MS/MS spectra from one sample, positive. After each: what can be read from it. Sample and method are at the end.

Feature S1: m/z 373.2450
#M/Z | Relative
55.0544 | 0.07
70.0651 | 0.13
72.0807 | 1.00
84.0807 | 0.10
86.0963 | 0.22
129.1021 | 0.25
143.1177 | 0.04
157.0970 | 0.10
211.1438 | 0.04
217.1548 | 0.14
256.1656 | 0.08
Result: Likely formula C17H32N4O5 ([M+H]+, ion C17H33N4O5+). A better scan would help confirm this. RT = 225 s.
Peaks:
55.0544 = C4H7+
70.0651 = C4H8N+
72.0807 = C4H10N+
84.0807 = C5H10N+
86.0963 = C5H12N+
129.1021 = C6H13N2O+
143.1177 = C7H15N2O+
157.0970 = C7H13N2O2+
211.1438 = C11H19N2O2+ (C6H14N2O3 lost)
217.1548 = C10H21N2O3+ (C7H12N2O2 lost)
256.1656 = C12H22N3O3+ (C5H11NO2 lost)

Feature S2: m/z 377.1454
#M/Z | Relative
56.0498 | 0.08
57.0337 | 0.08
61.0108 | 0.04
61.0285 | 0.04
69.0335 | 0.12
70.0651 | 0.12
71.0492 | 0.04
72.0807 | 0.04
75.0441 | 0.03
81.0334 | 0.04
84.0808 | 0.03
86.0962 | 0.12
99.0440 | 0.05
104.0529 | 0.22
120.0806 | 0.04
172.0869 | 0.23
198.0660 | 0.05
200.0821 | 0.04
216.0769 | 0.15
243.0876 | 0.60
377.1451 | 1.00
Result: [M+H]+ of C17H20N4O6, probably Riboflavin, Cc1cc2nc3c(=O)[nH]c(=O)nc-3n(CC(O)C(O)C(O)CO)c2cc1C. Class: Pteridines and derivatives. RT = 227 s.
Candidates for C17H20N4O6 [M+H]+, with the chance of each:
Riboflavin, Cc1cc2nc3c(=O)[nH]c(=O)nc-3n(CC(O)C(O)C(O)CO)c2cc1C (0.87)
none of these (0.13)
Peaks:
56.0498 = C3H6N+
57.0337 = C3H5O+
61.0285 = C2H5O2+
69.0335 = C4H5O+
70.0651 = C4H8N+
71.0492 = C4H7O+
72.0807 = C4H10N+
75.0441 = C3H7O2+
81.0334 = C5H5O+
84.0808 = C5H10N+
86.0962 = C5H12N+
99.0440 = C5H7O2+
120.0806 = C8H10N+
172.0869 = C10H10N3+
198.0660 = C11H8N3O+ (C6H13NO5 lost)
200.0821 = C11H10N3O+ (C6H11NO5 lost)
216.0769 = C11H10N3O2+ (C6H11NO4 lost)
243.0876 = C12H11N4O2+ (C5H10O4 lost)
377.1451 = C17H21N4O6+ precursor

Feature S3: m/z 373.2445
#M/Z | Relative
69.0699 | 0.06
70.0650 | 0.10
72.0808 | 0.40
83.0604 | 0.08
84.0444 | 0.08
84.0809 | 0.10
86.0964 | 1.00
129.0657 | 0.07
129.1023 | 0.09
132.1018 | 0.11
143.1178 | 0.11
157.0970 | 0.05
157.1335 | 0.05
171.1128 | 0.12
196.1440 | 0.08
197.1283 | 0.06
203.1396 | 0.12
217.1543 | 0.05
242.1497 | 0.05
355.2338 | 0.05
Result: [M+H]+ of C17H32N4O5; a weak lead is Gln-Leu-Ile, CCC(C)C(NC(=O)C(CC(C)C)NC(=O)C(N)CCC(N)=O)C(=O)O or something close to it. RT = 229 s.
Candidates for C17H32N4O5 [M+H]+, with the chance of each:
Gln-Ile-Leu, CCC(C)C(NC(=O)C(N)CCC(N)=O)C(=O)NC(CC(C)C)C(=O)O (0.08)
Gln-Leu-Ile, CCC(C)C(NC(=O)C(CC(C)C)NC(=O)C(N)CCC(N)=O)C(=O)O (0.05)
Gln-Leu-Leu, CC(C)CC(NC(=O)C(CC(C)C)NC(=O)C(N)CCC(N)=O)C(=O)O (0.05)
none of these (0.82)
Peaks:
69.0699 = C5H9+
70.0650 = C4H8N+
72.0808 = C4H10N+
83.0604 = C4H7N2+
84.0444 = C4H6NO+
84.0809 = C5H10N+
86.0964 = C5H12N+
129.0657 = C5H9N2O2+
129.1023 = C6H13N2O+
132.1018 = C6H14NO2+
143.1178 = C7H15N2O+
157.0970 = C7H13N2O2+
157.1335 = C8H17N2O+
171.1128 = C8H15N2O2+
196.1440 = C10H18N3O+ (C7H15NO4 lost)
197.1283 = C10H17N2O2+ (C7H16N2O3 lost)
203.1396 = C9H19N2O3+ (C8H14N2O2 lost)
217.1543 = C10H21N2O3+ (C7H12N2O2 lost)
242.1497 = C11H20N3O3+ (C6H13NO2 lost)
355.2338 = C17H31N4O4+ (H2O lost)

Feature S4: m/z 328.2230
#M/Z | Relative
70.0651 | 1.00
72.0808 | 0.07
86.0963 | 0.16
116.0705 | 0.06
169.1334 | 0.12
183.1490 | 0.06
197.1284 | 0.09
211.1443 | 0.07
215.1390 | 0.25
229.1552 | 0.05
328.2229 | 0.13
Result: [M+H]+ of C16H29N3O4; a weak lead is CCC(C)C(NC(=O)C1CCCN1C(=O)C(N)C(C)C)C(=O)O or something close to it. RT = 229 s.
Candidates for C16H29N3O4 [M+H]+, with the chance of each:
Ile-Pro-Val, CCC(C)C(N)C(=O)N1CCCC1C(=O)NC(C(=O)O)C(C)C (0.28)
Leu-Pro-Val, CC(C)CC(N)C(=O)N1CCCC1C(=O)NC(C(=O)O)C(C)C (0.10)
CCC(C)C(NC(=O)C1CCCN1C(=O)C(N)C(C)C)C(=O)O (0.03)
none of these (0.59)
Peaks:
70.0651 = C4H8N+
72.0808 = C4H10N+
86.0963 = C5H12N+
116.0705 = C5H10NO2+
169.1334 = C9H17N2O+ (C7H13NO3 lost)
183.1490 = C10H19N2O+ (C6H11NO3 lost)
197.1284 = C10H17N2O2+ (C6H13NO2 lost)
211.1443 = C11H19N2O2+ (C5H11NO2 lost)
215.1390 = C10H19N2O3+ (C6H11NO lost)
229.1552 = C11H21N2O3+ (C5H9NO lost)
328.2229 = C16H30N3O4+ precursor

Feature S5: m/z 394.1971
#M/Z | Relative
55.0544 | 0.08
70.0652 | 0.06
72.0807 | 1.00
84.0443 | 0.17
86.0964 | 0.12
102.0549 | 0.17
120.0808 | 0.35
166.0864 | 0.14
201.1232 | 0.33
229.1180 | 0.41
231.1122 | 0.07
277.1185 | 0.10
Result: [M+H]+ of C19H27N3O6; probably Val-Glu-Phe, CC(C)C(N)C(=O)NC(CCC(=O)O)C(=O)NC(Cc1ccccc1)C(=O)O or a near isomer. Class: Carboxylic acids and derivatives. RT = 231 s.
Candidates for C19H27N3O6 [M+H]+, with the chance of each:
Val-Glu-Phe, CC(C)C(N)C(=O)NC(CCC(=O)O)C(=O)NC(Cc1ccccc1)C(=O)O (0.71)
none of these (0.29)
Peaks:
55.0544 = C4H7+
70.0652 = C4H8N+
72.0807 = C4H10N+
84.0443 = C4H6NO+
86.0964 = C5H12N+
102.0549 = C4H8NO2+
120.0808 = C8H10N+
166.0864 = C9H12NO2+
201.1232 = C9H17N2O3+ (C10H11NO3 lost)
229.1180 = C10H17N2O4+ (C9H11NO2 lost)
231.1122 = C13H15N2O2+ (C6H13NO4 lost)
277.1185 = C14H17N2O4+ (C5H11NO2 lost)

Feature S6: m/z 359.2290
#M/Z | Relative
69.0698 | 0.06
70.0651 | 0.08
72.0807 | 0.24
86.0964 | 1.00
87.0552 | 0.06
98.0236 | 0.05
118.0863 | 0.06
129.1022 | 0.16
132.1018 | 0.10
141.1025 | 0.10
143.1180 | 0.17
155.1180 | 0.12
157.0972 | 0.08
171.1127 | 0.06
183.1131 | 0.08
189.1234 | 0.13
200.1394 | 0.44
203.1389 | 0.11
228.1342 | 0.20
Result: [M+H]+ of C16H30N4O5; a weak lead is Asn-Leu-Ile, CCC(C)C(NC(=O)C(CC(C)C)NC(=O)C(N)CC(N)=O)C(=O)O or something close to it. Class: Polypeptides. RT = 232 s.
Candidates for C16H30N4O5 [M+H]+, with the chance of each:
Asn-Ile-Ile, CCC(C)C(NC(=O)C(NC(=O)C(N)CC(N)=O)C(C)CC)C(=O)O (0.10)
Asn-Ile-Leu, CCC(C)C(NC(=O)C(N)CC(N)=O)C(=O)NC(CC(C)C)C(=O)O (0.04)
Asn-Leu-Ile, CCC(C)C(NC(=O)C(CC(C)C)NC(=O)C(N)CC(N)=O)C(=O)O (0.04)
none of these (0.82)
Peaks:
69.0698 = C5H9+
70.0651 = C4H8N+
72.0807 = C4H10N+
86.0964 = C5H12N+
87.0552 = C3H7N2O+
98.0236 = C4H4NO2+
118.0863 = C5H12NO2+
129.1022 = C6H13N2O+
132.1018 = C6H14NO2+
141.1025 = C7H13N2O+
143.1180 = C7H15N2O+
155.1180 = C8H15N2O+
157.0972 = C7H13N2O2+
171.1127 = C8H15N2O2+ (C8H16N2O3 lost)
183.1131 = C9H15N2O2+ (C7H16N2O3 lost)
189.1234 = C8H17N2O3+ (C8H14N2O2 lost)
200.1394 = C9H18N3O2+ (C7H13NO3 lost)
203.1389 = C9H19N2O3+ (C7H12N2O2 lost)
228.1342 = C10H18N3O3+ (C6H13NO2 lost)

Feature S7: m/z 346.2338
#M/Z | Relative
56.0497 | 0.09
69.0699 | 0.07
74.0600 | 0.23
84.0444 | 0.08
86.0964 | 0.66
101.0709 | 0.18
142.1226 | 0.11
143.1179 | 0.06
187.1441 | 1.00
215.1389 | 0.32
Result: [M+H]+ of C16H31N3O5; a weak lead is Thr-Leu-Ile, CCC(C)C(NC(=O)C(CC(C)C)NC(=O)C(N)C(C)O)C(=O)O or something close to it. Class: Polypeptides. RT = 233 s.
Candidates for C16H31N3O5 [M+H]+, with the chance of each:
Thr-Ile-Ile, CCC(C)C(NC(=O)C(NC(=O)C(N)C(C)O)C(C)CC)C(=O)O (0.13)
Thr-Ile-Leu, CCC(C)C(NC(=O)C(N)C(C)O)C(=O)NC(CC(C)C)C(=O)O (0.07)
Thr-Leu-Ile, CCC(C)C(NC(=O)C(CC(C)C)NC(=O)C(N)C(C)O)C(=O)O (0.05)
none of these (0.75)
Peaks:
56.0497 = C3H6N+
69.0699 = C5H9+
74.0600 = C3H8NO+
84.0444 = C4H6NO+
86.0964 = C5H12N+
101.0709 = C4H9N2O+
142.1226 = C8H16NO+
143.1179 = C7H15N2O+
187.1441 = C9H19N2O2+ (C7H13NO3 lost)
215.1389 = C10H19N2O3+ (C6H13NO2 lost)

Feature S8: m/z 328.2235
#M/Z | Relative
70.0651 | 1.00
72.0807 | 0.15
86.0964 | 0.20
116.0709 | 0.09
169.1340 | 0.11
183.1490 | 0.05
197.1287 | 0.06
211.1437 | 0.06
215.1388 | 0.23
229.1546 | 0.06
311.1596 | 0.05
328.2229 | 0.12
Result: [M+H]+ of C16H29N3O4; a weak lead is CCC(C)C(NC(=O)C1CCCN1C(=O)C(N)C(C)C)C(=O)O or something close to it. RT = 234 s.
Candidates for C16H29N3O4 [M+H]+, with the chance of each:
Ile-Pro-Val, CCC(C)C(N)C(=O)N1CCCC1C(=O)NC(C(=O)O)C(C)C (0.28)
Leu-Pro-Val, CC(C)CC(N)C(=O)N1CCCC1C(=O)NC(C(=O)O)C(C)C (0.10)
CCC(C)C(NC(=O)C1CCCN1C(=O)C(N)C(C)C)C(=O)O (0.03)
none of these (0.59)
Peaks:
70.0651 = C4H8N+
72.0807 = C4H10N+
86.0964 = C5H12N+
116.0709 = C5H10NO2+
169.1340 = C9H17N2O+ (C7H13NO3 lost)
183.1490 = C10H19N2O+ (C6H11NO3 lost)
197.1287 = C10H17N2O2+ (C6H13NO2 lost)
211.1437 = C11H19N2O2+ (C5H11NO2 lost)
215.1388 = C10H19N2O3+ (C6H11NO lost)
229.1546 = C11H21N2O3+ (C5H9NO lost)
328.2229 = C16H30N3O4+ precursor

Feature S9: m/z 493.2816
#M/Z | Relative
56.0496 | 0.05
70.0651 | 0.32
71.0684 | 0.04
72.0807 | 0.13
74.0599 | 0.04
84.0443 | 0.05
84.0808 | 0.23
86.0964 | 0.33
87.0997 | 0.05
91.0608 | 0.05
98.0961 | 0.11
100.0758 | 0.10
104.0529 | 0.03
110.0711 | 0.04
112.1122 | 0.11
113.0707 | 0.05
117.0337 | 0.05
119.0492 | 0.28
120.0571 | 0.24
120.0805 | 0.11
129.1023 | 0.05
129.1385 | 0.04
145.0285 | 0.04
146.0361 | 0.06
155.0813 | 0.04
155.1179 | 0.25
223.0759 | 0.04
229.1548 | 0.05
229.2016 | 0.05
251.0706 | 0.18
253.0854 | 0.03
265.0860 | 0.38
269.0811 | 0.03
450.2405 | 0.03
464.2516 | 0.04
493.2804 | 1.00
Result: Tentative composition C28H37N4O4+. RT = 235 s.
Candidates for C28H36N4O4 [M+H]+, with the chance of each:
O=C1C2c3cc(ccc3OC2c2ccc(O)cc2)C2CC(O)=NCCCN1CCCCNCCCN2 (0.21)
none of these (0.79)
Peaks:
56.0496 = C3H6N+
70.0651 = C4H8N+
72.0807 = C4H10N+
74.0599 = C3H8NO+
84.0443 = C4H6NO+
84.0808 = C5H10N+
86.0964 = C5H12N+
98.0961 = C6H12N+
100.0758 = C5H10NO+
110.0711 = C5H8N3+
112.1122 = C7H14N+
113.0707 = C5H9N2O+
117.0337 = C8H5O+
119.0492 = C8H7O+
120.0571 = C8H8O+•
120.0805 = C8H10N+
129.1023 = C6H13N2O+
129.1385 = C7H17N2+
145.0285 = C9H5O2+
146.0361 = C9H6O2+•
155.0813 = C7H11N2O2+
155.1179 = C8H15N2O+
223.0759 = C15H11O2+
229.1548 = C11H21N2O3+
229.2016 = C11H25N4O+
251.0706 = C16H11O3+
253.0854 = C16H13O3+
265.0860 = C17H13O3+
493.2804 = C28H37N4O4+ precursor

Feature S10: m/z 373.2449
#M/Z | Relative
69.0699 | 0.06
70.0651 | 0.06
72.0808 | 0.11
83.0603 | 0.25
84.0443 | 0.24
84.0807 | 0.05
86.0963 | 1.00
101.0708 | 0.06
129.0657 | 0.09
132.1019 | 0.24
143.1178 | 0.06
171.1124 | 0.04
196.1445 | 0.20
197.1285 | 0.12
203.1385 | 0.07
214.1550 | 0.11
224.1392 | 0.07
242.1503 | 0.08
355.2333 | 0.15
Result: [M+H]+ of C17H32N4O5; a weak lead is Gln-Leu-Ile, CCC(C)C(NC(=O)C(CC(C)C)NC(=O)C(N)CCC(N)=O)C(=O)O or something close to it. RT = 235 s.
Candidates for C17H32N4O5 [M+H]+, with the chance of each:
Gln-Ile-Leu, CCC(C)C(NC(=O)C(N)CCC(N)=O)C(=O)NC(CC(C)C)C(=O)O (0.08)
Gln-Leu-Ile, CCC(C)C(NC(=O)C(CC(C)C)NC(=O)C(N)CCC(N)=O)C(=O)O (0.05)
Gln-Leu-Leu, CC(C)CC(NC(=O)C(CC(C)C)NC(=O)C(N)CCC(N)=O)C(=O)O (0.05)
none of these (0.82)
Peaks:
69.0699 = C5H9+
70.0651 = C4H8N+
72.0808 = C4H10N+
83.0603 = C4H7N2+
84.0443 = C4H6NO+
84.0807 = C5H10N+
86.0963 = C5H12N+
101.0708 = C4H9N2O+
129.0657 = C5H9N2O2+
132.1019 = C6H14NO2+
143.1178 = C7H15N2O+
171.1124 = C8H15N2O2+
196.1445 = C10H18N3O+ (C7H15NO4 lost)
197.1285 = C10H17N2O2+ (C7H16N2O3 lost)
203.1385 = C9H19N2O3+ (C8H14N2O2 lost)
214.1550 = C10H20N3O2+ (C7H13NO3 lost)
224.1392 = C11H18N3O2+ (C6H15NO3 lost)
242.1503 = C11H20N3O3+ (C6H13NO2 lost)
355.2333 = C17H31N4O4+ (H2O lost)

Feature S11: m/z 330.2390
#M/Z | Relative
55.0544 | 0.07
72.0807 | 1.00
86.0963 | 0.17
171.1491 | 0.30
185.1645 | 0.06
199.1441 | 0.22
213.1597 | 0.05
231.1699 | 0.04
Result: Likely formula C16H31N3O4 ([M+H]+, ion C16H32N3O4+). RT = 237 s.
Candidates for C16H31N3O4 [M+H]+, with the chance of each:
Val-Val-Leu, CC(C)CC(NC(=O)C(NC(=O)C(N)C(C)C)C(C)C)C(=O)O (0.29)
Val-Val-Ile, CCC(C)C(NC(=O)C(NC(=O)C(N)C(C)C)C(C)C)C(=O)O (0.18)
none of these (0.53)
Peaks:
55.0544 = C4H7+
72.0807 = C4H10N+
86.0963 = C5H12N+
171.1491 = C9H19N2O+ (C7H13NO3 lost)
185.1645 = C10H21N2O+ (C6H11NO3 lost)
199.1441 = C10H19N2O2+ (C6H13NO2 lost)
213.1597 = C11H21N2O2+ (C5H11NO2 lost)
231.1699 = C11H23N2O3+ (C5H9NO lost)

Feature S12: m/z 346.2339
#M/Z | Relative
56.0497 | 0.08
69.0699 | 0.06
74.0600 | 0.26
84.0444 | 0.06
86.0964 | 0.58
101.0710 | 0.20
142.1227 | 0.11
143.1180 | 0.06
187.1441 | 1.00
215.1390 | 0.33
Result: [M+H]+ of C16H31N3O5; a weak lead is Thr-Leu-Ile, CCC(C)C(NC(=O)C(CC(C)C)NC(=O)C(N)C(C)O)C(=O)O or something close to it. Class: Polypeptides. RT = 237 s.
Candidates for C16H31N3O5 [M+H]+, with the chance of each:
Thr-Ile-Ile, CCC(C)C(NC(=O)C(NC(=O)C(N)C(C)O)C(C)CC)C(=O)O (0.13)
Thr-Ile-Leu, CCC(C)C(NC(=O)C(N)C(C)O)C(=O)NC(CC(C)C)C(=O)O (0.07)
Thr-Leu-Ile, CCC(C)C(NC(=O)C(CC(C)C)NC(=O)C(N)C(C)O)C(=O)O (0.05)
none of these (0.75)
Peaks:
56.0497 = C3H6N+
69.0699 = C5H9+
74.0600 = C3H8NO+
84.0444 = C4H6NO+
86.0964 = C5H12N+
101.0710 = C4H9N2O+
142.1227 = C8H16NO+
143.1180 = C7H15N2O+
187.1441 = C9H19N2O2+ (C7H13NO3 lost)
215.1390 = C10H19N2O3+ (C6H13NO2 lost)

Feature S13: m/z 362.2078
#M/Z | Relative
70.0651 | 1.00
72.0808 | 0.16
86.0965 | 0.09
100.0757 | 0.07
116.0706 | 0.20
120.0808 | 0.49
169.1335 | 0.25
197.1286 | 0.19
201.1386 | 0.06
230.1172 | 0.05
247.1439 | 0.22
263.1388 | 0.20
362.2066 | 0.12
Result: [M+H]+ of C19H27N3O4; probably Val-Phe-Pro, CC(C)C(N)C(=O)NC(Cc1ccccc1)C(=O)N1CCCC1C(=O)O or a near isomer. Class: Carboxylic acids and derivatives. RT = 238 s.
Candidates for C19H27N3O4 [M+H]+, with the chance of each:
Val-Phe-Pro, CC(C)C(N)C(=O)NC(Cc1ccccc1)C(=O)N1CCCC1C(=O)O (0.76)
Val-Pro-Phe, CC(C)C(N)C(=O)N1CCCC1C(=O)NC(Cc1ccccc1)C(=O)O (0.03)
none of these (0.21)
Peaks:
70.0651 = C4H8N+
72.0808 = C4H10N+
86.0965 = C5H12N+
100.0757 = C5H10NO+
116.0706 = C5H10NO2+
120.0808 = C8H10N+
169.1335 = C9H17N2O+ (C10H11NO3 lost)
197.1286 = C10H17N2O2+ (C9H11NO2 lost)
201.1386 = C13H17N2+ (C6H11NO4 lost)
230.1172 = C14H16NO2+ (C5H12N2O2 lost)
247.1439 = C14H19N2O2+ (C5H9NO2 lost)
263.1388 = C14H19N2O3+ (C5H9NO lost)
362.2066 = C19H28N3O4+ precursor

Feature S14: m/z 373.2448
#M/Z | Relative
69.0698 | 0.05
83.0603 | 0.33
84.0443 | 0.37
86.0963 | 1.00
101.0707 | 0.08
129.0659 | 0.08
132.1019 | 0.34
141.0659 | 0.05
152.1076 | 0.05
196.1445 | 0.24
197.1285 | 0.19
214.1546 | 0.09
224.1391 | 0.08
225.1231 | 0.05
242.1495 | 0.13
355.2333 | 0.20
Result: [M+H]+ of C17H32N4O5; a weak lead is Gln-Leu-Ile, CCC(C)C(NC(=O)C(CC(C)C)NC(=O)C(N)CCC(N)=O)C(=O)O or something close to it. RT = 239 s.
Candidates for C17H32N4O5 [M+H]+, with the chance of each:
Gln-Ile-Leu, CCC(C)C(NC(=O)C(N)CCC(N)=O)C(=O)NC(CC(C)C)C(=O)O (0.08)
Gln-Leu-Ile, CCC(C)C(NC(=O)C(CC(C)C)NC(=O)C(N)CCC(N)=O)C(=O)O (0.05)
Gln-Leu-Leu, CC(C)CC(NC(=O)C(CC(C)C)NC(=O)C(N)CCC(N)=O)C(=O)O (0.05)
none of these (0.82)
Peaks:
69.0698 = C5H9+
83.0603 = C4H7N2+
84.0443 = C4H6NO+
86.0963 = C5H12N+
101.0707 = C4H9N2O+
129.0659 = C5H9N2O2+
132.1019 = C6H14NO2+
141.0659 = C6H9N2O2+
152.1076 = C9H14NO+
196.1445 = C10H18N3O+ (C7H15NO4 lost)
197.1285 = C10H17N2O2+ (C7H16N2O3 lost)
214.1546 = C10H20N3O2+ (C7H13NO3 lost)
224.1391 = C11H18N3O2+ (C6H15NO3 lost)
225.1231 = C11H17N2O3+ (C6H16N2O2 lost)
242.1495 = C11H20N3O3+ (C6H13NO2 lost)
355.2333 = C17H31N4O4+ (H2O lost)

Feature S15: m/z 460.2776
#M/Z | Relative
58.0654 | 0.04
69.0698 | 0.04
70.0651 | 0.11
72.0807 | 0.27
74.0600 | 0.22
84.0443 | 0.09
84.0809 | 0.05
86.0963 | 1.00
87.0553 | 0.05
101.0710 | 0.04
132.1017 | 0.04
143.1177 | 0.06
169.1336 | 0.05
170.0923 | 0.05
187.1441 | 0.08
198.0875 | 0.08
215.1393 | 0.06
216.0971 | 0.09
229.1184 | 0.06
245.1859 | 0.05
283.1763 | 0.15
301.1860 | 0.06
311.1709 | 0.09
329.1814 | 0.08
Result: Tentative composition C20H38N5O7+. A better scan would help confirm this. RT = 240 s.
Peaks:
58.0654 = C3H8N+
69.0698 = C5H9+
70.0651 = C4H8N+
72.0807 = C4H10N+
74.0600 = C3H8NO+
84.0443 = C4H6NO+
84.0809 = C5H10N+
86.0963 = C5H12N+
87.0553 = C3H7N2O+
101.0710 = C4H9N2O+
132.1017 = C6H14NO2+
143.1177 = C7H15N2O+
169.1336 = C9H17N2O+
170.0923 = C7H12N3O2+
187.1441 = C9H19N2O2+
198.0875 = C8H12N3O3+
215.1393 = C10H19N2O3+
216.0971 = C8H14N3O4+
229.1184 = C10H17N2O4+
245.1859 = C12H25N2O3+
283.1763 = C13H23N4O3+ (C7H15NO4 lost)
301.1860 = C13H25N4O4+ (C7H13NO3 lost)
311.1709 = C14H23N4O4+ (C6H15NO3 lost)
329.1814 = C14H25N4O5+ (C6H13NO2 lost)

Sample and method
Organism or sample type: Mus musculus
Instrument: Q Exactive
Sample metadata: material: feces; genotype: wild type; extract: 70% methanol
Title: BAAT knockout mouse metabolome
